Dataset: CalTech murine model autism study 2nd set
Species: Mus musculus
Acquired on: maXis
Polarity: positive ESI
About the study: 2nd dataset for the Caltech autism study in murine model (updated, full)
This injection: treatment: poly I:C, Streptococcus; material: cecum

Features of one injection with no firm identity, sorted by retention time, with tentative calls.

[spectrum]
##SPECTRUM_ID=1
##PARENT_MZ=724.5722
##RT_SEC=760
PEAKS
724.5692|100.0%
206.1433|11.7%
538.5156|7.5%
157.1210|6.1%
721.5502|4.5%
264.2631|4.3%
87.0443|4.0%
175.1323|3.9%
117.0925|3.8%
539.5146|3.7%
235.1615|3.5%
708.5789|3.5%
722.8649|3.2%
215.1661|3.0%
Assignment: Ion formula C40H79NNaO8+; adduct and structure open. This ion alone may not settle the call.

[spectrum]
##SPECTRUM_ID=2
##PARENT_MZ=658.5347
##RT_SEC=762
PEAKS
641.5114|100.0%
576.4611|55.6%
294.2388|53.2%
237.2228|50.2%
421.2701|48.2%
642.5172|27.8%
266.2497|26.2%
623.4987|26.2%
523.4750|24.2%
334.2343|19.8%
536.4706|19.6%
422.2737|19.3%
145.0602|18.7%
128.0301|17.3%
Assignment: Ion formula probably C36H72N3O7+. Confidence 0.82.
Peak formulas, by exact mass: 145.0602 = C5H9N2O3+ | 237.2228 = C16H29O+ | 266.2497 = C17H32NO+ | 294.2388 = C13H32N3O4+ | 334.2343 = C15H32N3O5+ | 523.4750 = C33H63O4+ | 536.4706 = C33H62NO4+ | 623.4987 = C36H67N2O6+ | 641.5114 = C36H69N2O7+
Ranked candidates for C36H68N2O7 [M+NH4]+: 0.38 CC(C)CCCCCCCCCCCC(=O)OC(CCCCCCCCCCC(C)C)CC(=O)NCC(=O)NC(CO)C(=O)O | 0.05 Topostin D (D640), CCCCCCCCCCCCCC(CC(=O)NCC(=O)NC(CO)C(=O)O)OC(=O)CCCCCCCCCCCC(C)C | 0.57 none of these

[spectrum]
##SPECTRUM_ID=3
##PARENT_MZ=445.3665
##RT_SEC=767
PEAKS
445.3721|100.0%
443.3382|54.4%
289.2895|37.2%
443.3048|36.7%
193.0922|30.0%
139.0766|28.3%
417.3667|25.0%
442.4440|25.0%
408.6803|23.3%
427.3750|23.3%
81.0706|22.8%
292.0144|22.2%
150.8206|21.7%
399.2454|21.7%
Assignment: Low-mass fragments fit 139.0766 C8H11O2+, 81.0706 C6H9+.

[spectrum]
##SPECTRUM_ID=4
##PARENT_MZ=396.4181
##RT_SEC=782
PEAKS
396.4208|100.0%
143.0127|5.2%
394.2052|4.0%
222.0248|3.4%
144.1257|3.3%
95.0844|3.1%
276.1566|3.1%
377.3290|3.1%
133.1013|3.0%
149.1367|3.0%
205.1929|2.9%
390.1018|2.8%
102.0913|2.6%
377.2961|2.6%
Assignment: Ion formula probably C26H54NO+. A better scan would help confirm this.

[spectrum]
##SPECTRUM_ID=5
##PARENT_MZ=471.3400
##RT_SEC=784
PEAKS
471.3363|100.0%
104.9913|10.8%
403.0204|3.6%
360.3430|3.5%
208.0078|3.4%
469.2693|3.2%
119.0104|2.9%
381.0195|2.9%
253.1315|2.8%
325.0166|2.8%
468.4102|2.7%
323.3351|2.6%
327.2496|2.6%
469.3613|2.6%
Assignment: Not annotated.

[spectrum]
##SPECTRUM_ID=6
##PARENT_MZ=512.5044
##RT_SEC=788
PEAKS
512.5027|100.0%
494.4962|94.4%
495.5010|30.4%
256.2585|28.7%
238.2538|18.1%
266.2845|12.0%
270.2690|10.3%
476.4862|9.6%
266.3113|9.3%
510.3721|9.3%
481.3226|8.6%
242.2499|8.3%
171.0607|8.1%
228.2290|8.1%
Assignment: Tentatively the lipid Cer 32:0;O2 (C32H65NO3, [M+H]+). Confidence 0.58.
Peak formulas, by exact mass: 238.2538 = C16H32N+ | 266.2845 = C18H36N+ | 476.4862 = C32H62NO+ | 494.4962 = C32H64NO2+ | 512.5027 = C32H66NO3+ precursor

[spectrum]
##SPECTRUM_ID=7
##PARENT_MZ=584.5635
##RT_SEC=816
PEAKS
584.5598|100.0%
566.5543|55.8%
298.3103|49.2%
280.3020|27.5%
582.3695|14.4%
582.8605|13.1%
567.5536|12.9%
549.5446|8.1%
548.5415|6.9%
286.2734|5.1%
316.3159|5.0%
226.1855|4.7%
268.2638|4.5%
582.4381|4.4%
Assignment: Likely formula C36H73NO4 ([M+H]+, ion C36H74NO4+). Confidence 0.92.
Peak formulas, by exact mass: 268.2638 = C17H34NO+ | 280.3020 = C19H38N+ | 286.2734 = C17H36NO2+ | 298.3103 = C19H40NO+ | 548.5415 = C36H70NO2+ | 566.5543 = C36H72NO3+ | 584.5598 = C36H74NO4+ precursor

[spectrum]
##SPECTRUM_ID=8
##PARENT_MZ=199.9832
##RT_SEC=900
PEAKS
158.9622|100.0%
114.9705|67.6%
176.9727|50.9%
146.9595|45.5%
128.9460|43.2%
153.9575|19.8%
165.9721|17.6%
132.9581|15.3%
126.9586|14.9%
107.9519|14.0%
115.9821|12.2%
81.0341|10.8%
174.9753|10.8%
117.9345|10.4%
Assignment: Likely inorganic or metal-containing ion. Confidence 0.80.
